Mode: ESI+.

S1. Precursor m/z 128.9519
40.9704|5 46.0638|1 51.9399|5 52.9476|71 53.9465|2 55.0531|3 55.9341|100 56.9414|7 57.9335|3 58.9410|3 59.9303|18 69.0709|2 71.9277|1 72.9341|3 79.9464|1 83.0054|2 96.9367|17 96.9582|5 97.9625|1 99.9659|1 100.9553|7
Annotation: Likely inorganic or metal-containing ion. Estimated probability 0.80. Elutes at 92.2 min.

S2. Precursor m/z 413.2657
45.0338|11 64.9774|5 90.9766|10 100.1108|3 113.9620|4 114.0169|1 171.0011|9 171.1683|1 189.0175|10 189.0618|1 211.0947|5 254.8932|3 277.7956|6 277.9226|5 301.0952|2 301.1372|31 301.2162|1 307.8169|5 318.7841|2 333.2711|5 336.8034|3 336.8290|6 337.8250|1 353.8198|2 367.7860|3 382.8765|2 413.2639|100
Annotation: Ion formula C24H38NaO4+; adduct and structure open. Elutes at 92.2 min.

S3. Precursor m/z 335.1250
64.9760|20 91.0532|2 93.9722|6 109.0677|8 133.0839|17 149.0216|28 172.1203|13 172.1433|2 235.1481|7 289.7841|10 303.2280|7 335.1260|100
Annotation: Fragments with one fitting formula: 91.0532 C7H7+. No formula scored well. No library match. Elutes at 92.5 min.

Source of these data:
Organism: Homo sapiens
Acquired on: 6545 Q-TOF LC/MS
Study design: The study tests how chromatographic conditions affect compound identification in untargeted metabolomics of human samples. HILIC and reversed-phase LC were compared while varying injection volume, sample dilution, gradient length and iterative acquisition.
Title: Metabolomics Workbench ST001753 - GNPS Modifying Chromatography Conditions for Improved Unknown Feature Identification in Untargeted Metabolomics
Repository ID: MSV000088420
